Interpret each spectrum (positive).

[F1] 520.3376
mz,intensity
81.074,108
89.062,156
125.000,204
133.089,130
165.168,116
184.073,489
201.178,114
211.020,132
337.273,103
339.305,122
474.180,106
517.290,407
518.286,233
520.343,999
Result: Composition C26H51NO7P+; not identified further. A better scan would help confirm this. Observed at 5.7 min.

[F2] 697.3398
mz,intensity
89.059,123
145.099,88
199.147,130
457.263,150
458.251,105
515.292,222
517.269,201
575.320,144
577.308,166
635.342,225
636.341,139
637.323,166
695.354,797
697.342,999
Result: Tentative composition C33H54NaO14+. A better scan would help confirm this. Observed at 6.0 min.
Assigned peaks: 697.342: C33H54NaO14+ (precursor); 637.323: C31H50NaO12+ (loss of C2H4O2); 635.342: C32H52NaO11+ (loss of CH2O3); 577.308: C31H45O10+; 515.292: C26H43O10+; 89.059: C4H9O2+

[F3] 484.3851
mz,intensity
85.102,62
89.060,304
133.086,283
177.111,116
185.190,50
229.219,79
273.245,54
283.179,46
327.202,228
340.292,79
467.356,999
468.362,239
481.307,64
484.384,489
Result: [M+NH4]+ of C24H50O8; a weak lead is CCCCCCCCCCOCCOCCOCCOCCOCCOCCOCCO or something close to it. Likely class: Organooxygen compounds. Observed at 5.9 min.
Ranked candidates for C24H50O8 [M+NH4]+: CCCCCCCCCCOCCOCCOCCOCCOCCOCCOCCO (58%); CC(C)CCCCCCCOCCOCCOCCOCCOCCOCCOCCO (6%); something else (36%)
Assigned peaks: 484.384: C24H54NO8+ (precursor); 467.356: C24H51O8+ (loss of NH3); 327.202: C14H31O8+; 283.179: C12H27O7+; 229.219: C14H29O2+; 185.190: C12H25O+; 177.111: C8H17O4+; 89.060: C4H9O2+; 85.102: C6H13+

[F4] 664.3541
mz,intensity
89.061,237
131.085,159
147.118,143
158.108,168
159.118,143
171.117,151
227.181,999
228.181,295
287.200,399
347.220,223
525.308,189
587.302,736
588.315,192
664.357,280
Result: Tentative composition C31H54NO14+. This ion alone may not settle the call. Observed at 5.8 min.
Assigned peaks: 664.357: C31H54NO14+ (precursor); 525.308: C28H45O9+; 347.220: C21H31O4+; 287.200: C19H27O2+; 227.181: C17H23+; 171.117: C13H15+; 159.118: C12H15+; 147.118: C11H15+; 131.085: C10H11+; 89.061: C4H9O2+

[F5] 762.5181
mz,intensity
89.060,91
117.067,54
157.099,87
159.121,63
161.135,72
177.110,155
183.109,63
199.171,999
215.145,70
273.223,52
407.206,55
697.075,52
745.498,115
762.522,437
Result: Tentatively CCCCCCCCCC(=O)OCCOCCOCCOCCOCCOCCOCCOCCOCCOCCOCCOCCOCCO (C36H72O15, [M+NH4]+). A better scan would help confirm this. Observed at 5.7 min.
Ranked candidates for C36H72O15 [M+NH4]+: CCCCCCCCCC(=O)OCCOCCOCCOCCOCCOCCOCCOCCOCCOCCOCCOCCOCCO (61%); something else (39%)
Assigned peaks: 762.522: C36H76NO15+ (precursor); 745.498: C36H73O15+ (loss of NH3); 273.223: C19H29O+; 215.145: C15H19O+; 199.171: C12H23O2+; 161.135: C12H17+; 89.060: C4H9O2+

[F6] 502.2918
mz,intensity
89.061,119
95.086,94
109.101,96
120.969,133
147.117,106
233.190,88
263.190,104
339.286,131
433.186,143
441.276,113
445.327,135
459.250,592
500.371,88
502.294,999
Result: A weak lead: LPE 18:1, C23H46NO7P, [M+Na]+. A better scan would help confirm this. Observed at 6.0 min.
Assigned peaks: 502.294: C23H46NNaO7P+ (precursor); 459.250: C21H41NaO7P+ (loss of C2H5N); 441.276: C22H43NaO5P+ (loss of CH3NO2); 120.969: C2H2O4P+; 95.086: C7H11+; 89.061: C4H9O2+

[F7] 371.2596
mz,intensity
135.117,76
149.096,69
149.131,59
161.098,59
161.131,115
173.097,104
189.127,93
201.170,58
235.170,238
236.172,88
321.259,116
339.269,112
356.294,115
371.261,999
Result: Tentative composition C24H35O3+. A better scan would help confirm this. Observed at 5.8 min.

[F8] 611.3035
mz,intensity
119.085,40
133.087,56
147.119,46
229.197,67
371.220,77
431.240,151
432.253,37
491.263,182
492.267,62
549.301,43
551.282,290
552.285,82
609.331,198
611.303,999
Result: Tentative composition C29H48NaO12+. A better scan would help confirm this. Observed at 6.0 min.
Assigned peaks: 611.303: C29H48NaO12+ (precursor); 551.282: C27H44NaO10+ (loss of C2H4O2); 431.240: C23H36NaO6+; 371.220: C21H32NaO4+; 229.197: C17H25+; 147.119: C11H15+

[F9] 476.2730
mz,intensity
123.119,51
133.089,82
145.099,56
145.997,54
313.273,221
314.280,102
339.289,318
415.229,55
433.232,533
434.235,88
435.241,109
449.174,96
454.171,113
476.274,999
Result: Probably LPE 16:0, C21H44NO7P, as [M+Na]+. Observed at 5.8 min.
Assigned peaks: 476.274: C21H44NNaO7P+ (precursor); 433.232: C19H39NaO7P+ (loss of C2H5N); 339.289: C19H40NaO3+; 313.273: C19H37O3+; 123.119: C9H15+

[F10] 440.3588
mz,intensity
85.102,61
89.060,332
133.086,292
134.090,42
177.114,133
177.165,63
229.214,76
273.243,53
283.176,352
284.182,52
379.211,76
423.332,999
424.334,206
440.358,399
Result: [M+NH4]+ of C22H46O7; a weak lead is CCCCCCCCCCOCCOCCOCCOCCOCCOCCO or something close to it. Likely class: Organooxygen compounds. Observed at 5.9 min.
Ranked candidates for C22H46O7 [M+NH4]+: CCCCCCCCCCOCCOCCOCCOCCOCCOCCO (61%); CC(C)CCCCCCCOCCOCCOCCOCCOCCOCCO (5%); CCCCCC(CCC)COCCOCCOCCOCCOCCOCCO (3%); something else (31%)
Assigned peaks: 440.358: C22H50NO7+ (precursor); 423.332: C22H47O7+ (loss of NH3); 283.176: C12H27O7+; 177.165: C13H21+; 177.114: C8H17O4+; 89.060: C4H9O2+; 85.102: C6H13+

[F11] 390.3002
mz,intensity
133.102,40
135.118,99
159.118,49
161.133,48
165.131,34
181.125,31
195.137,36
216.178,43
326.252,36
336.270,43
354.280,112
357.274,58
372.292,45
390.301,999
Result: Tentative composition C24H40NO3+. Observed at 6.0 min.
Ranked candidates: CC(CCC(N)=O)C1CCC2C3C(O)CC4CC(O)CCC4(C)C3CC(O)C12C as [M+H-H2O]+ (22%); CC(CCC(=O)O)C1CCC2C3CCC4N(C)C(=O)CCC4(C)C3CCC12C as [M+H]+ (9%); CC(CCC(=O)O)C1CCC2C3CCC4CCCC(N)C4(C)C3CC(=O)C12C as [M+H]+ (6%); something else (63%)
Assigned peaks: 390.301: C24H40NO3+ (precursor); 372.292: C24H38NO2+ (loss of H2O); 354.280: C24H36NO+ (loss of 2 H2O); 336.270: C24H34N+ (loss of 3 H2O); 326.252: C22H32NO+ (loss of C2H8O2); 216.178: C15H22N+; 195.137: C12H19O2+; 161.133: C12H17+; 159.118: C12H15+; 135.118: C10H15+

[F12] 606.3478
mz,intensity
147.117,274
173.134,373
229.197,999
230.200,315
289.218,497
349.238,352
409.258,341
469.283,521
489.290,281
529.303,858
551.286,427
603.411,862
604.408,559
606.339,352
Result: Tentative composition C29H52NO12+. A better scan would help confirm this. Observed at 6.0 min.
Assigned peaks: 529.303: C27H45O10+ (loss of C2H7NO2); 469.283: C25H41O8+; 409.258: C23H37O6+; 349.238: C21H33O4+; 289.218: C19H29O2+; 229.197: C17H25+; 173.134: C13H17+; 147.117: C11H15+

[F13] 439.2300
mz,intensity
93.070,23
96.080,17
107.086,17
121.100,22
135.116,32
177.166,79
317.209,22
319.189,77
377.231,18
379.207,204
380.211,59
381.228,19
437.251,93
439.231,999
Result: C21H36NaO8+; most likely C21H36O8 as [M+Na]+. No structure assigned. Observed at 5.8 min.

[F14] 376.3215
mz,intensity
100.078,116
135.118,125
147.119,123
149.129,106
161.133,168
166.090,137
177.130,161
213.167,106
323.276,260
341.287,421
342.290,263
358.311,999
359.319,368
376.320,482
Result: [M+H]+ of C24H41NO2; a weak lead is CC(CCC(N)=O)C1CCC2C3CCC4CC(O)CCC4(C)C3CCC12C or something close to it. Observed at 5.7 min.
Ranked candidates for C24H41NO2 [M+H]+: CC(CCC(N)=O)C1CCC2C3CCC4CC(O)CCC4(C)C3CCC12C (36%); CC(CCC(N)=O)C1CCC2C3C(O)CC4CCCCC4(C)C3CCC12C (17%); something else (47%)
Assigned peaks: 376.320: C24H42NO2+ (precursor); 358.311: C24H40NO+ (loss of H2O); 341.287: C24H37O+ (loss of H2O + NH3); 323.276: C24H35+ (loss of 2 H2O + NH3); 161.133: C12H17+; 147.119: C11H15+; 135.118: C10H15+; 100.078: C5H10NO+

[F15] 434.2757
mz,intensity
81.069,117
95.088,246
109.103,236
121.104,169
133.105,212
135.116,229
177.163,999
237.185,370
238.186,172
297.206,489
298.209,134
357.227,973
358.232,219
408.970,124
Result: Composition C21H40NO8+; not identified further. A better scan would help confirm this. Observed at 5.7 min.
Assigned peaks: 357.227: C19H33O6+ (loss of C2H7NO2); 297.206: C17H29O4+; 237.185: C15H25O2+; 109.103: C8H13+; 95.088: C7H11+; 81.069: C6H9+

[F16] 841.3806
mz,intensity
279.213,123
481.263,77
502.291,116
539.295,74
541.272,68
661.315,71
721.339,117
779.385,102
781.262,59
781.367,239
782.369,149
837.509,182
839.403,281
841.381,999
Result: Tentative composition C39H62NaO18+. This ion alone may not settle the call. Observed at 6.1 min.
Assigned peaks: 841.381: C39H62NaO18+ (precursor); 781.367: C37H58NaO16+ (loss of C2H4O2); 779.385: C38H60NaO15+ (loss of CH2O3); 721.339: C35H54NaO14+; 661.315: C31H49O15+; 541.272: C27H41O11+

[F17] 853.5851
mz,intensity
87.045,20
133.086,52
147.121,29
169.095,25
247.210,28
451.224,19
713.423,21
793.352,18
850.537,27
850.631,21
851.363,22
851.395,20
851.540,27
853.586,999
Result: Tentative composition C42H86NaO15+. This ion alone may not settle the call. Observed at 6.1 min.

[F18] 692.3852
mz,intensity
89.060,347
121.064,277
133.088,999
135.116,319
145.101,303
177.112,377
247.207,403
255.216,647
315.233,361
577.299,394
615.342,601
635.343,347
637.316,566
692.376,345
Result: Tentative composition C33H58NO14+. A better scan would help confirm this. Observed at 6.1 min.
Assigned peaks: 615.342: C31H51O12+ (loss of C2H7NO2); 577.299: C31H45O10+; 315.233: C21H31O2+; 247.207: C17H27O+; 177.112: C8H17O4+; 145.101: C11H13+; 135.116: C10H15+; 121.064: C8H9O+; 89.060: C4H9O2+

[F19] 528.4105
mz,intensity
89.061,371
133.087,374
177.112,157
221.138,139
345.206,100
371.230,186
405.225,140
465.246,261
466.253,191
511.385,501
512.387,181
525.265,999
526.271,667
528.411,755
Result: C26H58NO9+; most likely C26H54O9 as [M+NH4]+. No structure assigned. Observed at 5.9 min.

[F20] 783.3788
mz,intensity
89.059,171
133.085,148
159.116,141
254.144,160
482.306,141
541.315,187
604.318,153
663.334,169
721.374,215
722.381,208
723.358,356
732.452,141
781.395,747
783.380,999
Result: Mass differences fit C2H4O2 to 723.358. Fragments with one fitting formula: 89.059 C4H9O2+. Commonly read as 89.059 (polyethylene glycol unit), though other structures fit. No confident formula. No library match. Observed at 6.1 min.

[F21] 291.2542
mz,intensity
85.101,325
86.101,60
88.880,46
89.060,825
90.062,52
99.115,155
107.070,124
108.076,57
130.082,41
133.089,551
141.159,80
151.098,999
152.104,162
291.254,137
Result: Tentative composition C16H35O4+. A better scan would help confirm this. Observed at 5.9 min.
Ranked candidates for C16H34O4 [M+H]+: 2-[2-(2-decoxyethoxy)ethoxy]ethanol, CCCCCCCCCCOCCOCCOCCO (24%); something else (76%)
Assigned peaks: 291.254: C16H35O4+ (precursor); 151.098: C6H15O4+; 107.070: C4H11O3+; 85.101: C6H13+

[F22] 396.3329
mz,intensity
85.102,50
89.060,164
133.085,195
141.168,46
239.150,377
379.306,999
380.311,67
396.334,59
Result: [M+NH4]+ of C20H42O6; a weak lead is 2-[2-[2-[2-(2-decoxyethoxy)ethoxy]ethoxy]ethoxy]ethanol, CCCCCCCCCCOCCOCCOCCOCCOCCO or something close to it. Likely class: Organooxygen compounds. Observed at 5.9 min.
Ranked candidates for C20H42O6 [M+NH4]+: 2-[2-[2-[2-(2-decoxyethoxy)ethoxy]ethoxy]ethoxy]ethanol, CCCCCCCCCCOCCOCCOCCOCCOCCO (35%); CC(C)CCCCCCCOCCOCCOCCOCCOCCO (11%); CCCCCCC(C)CCOCCOCCOCCOCCOCCO (5%); CCCCC(C)CCCCOCCOCCOCCOCCOCCO (5%); CCCCCCCC(C)COCCOCCOCCOCCOCCO (5%); something else (39%)
Assigned peaks: 396.334: C20H46NO6+ (precursor); 379.306: C20H43O6+ (loss of NH3); 239.150: C10H23O6+; 89.060: C4H9O2+; 85.102: C6H13+

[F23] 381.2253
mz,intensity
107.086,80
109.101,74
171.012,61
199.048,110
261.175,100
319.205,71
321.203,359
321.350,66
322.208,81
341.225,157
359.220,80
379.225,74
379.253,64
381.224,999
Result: Tentative composition C19H34NaO6+. Observed at 6.1 min.

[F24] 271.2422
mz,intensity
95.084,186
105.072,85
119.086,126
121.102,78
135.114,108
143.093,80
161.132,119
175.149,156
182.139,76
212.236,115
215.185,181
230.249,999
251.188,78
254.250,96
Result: Fragments with one fitting formula: 121.102 C9H13+. No confident formula. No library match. Observed at 6.0 min.

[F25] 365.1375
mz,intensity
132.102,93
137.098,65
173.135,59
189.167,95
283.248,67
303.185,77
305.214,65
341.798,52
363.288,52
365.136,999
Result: Tentative composition C20H22NaO5+. A better scan would help confirm this. Observed at 6.1 min.

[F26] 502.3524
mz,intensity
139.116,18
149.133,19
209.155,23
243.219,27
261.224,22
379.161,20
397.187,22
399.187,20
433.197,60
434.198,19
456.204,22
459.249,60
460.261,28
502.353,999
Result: Tentative composition C30H48NO5+. A better scan would help confirm this. Observed at 6.0 min.

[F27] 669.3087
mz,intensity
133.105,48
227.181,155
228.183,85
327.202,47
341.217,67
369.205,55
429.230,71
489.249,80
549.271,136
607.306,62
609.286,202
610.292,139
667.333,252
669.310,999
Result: Tentative composition C31H50NaO14+. Observed at 5.8 min.
Assigned peaks: 669.310: C31H50NaO14+ (precursor); 609.286: C29H46NaO12+ (loss of C2H4O2); 489.249: C25H38NaO8+; 429.230: C23H34NaO6+; 369.205: C21H30NaO4+; 341.217: C15H33O8+; 327.202: C14H31O8+; 227.181: C17H23+

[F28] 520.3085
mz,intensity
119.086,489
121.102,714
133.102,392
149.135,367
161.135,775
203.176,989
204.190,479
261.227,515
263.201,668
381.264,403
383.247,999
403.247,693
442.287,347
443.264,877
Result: Tentative composition C25H46NO10+. A better scan would help confirm this. Observed at 5.8 min.
Assigned peaks: 443.264: C23H39O8+ (loss of C2H7NO2); 442.287: C23H40NO7+ (loss of C2H6O3); 403.247: C24H35O5+; 383.247: C21H35O6+; 381.264: C22H37O5+; 263.201: C17H27O2+; 121.102: C9H13+; 119.086: C9H11+

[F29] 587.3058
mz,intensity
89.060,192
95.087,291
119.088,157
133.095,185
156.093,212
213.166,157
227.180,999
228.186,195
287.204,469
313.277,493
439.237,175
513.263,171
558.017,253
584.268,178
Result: Tentative composition C29H47O12+. A better scan would help confirm this. Observed at 5.8 min.
Assigned peaks: 439.237: C23H35O8+; 313.277: C19H37O3+; 287.204: C19H27O2+; 227.180: C17H23+; 213.166: C16H21+; 119.088: C9H11+; 95.087: C7H11+; 89.060: C4H9O2+

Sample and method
Organism: Homo sapiens
MS platform: maXis impact HD
Preparation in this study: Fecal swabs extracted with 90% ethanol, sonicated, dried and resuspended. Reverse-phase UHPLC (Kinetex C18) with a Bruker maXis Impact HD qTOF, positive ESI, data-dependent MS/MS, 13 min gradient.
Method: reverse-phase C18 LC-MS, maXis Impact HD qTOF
Extract: 90% ethanol-water
Material: stool (fecal swab)
Title: American Gut Phase 1 - Metabolomics
MassIVE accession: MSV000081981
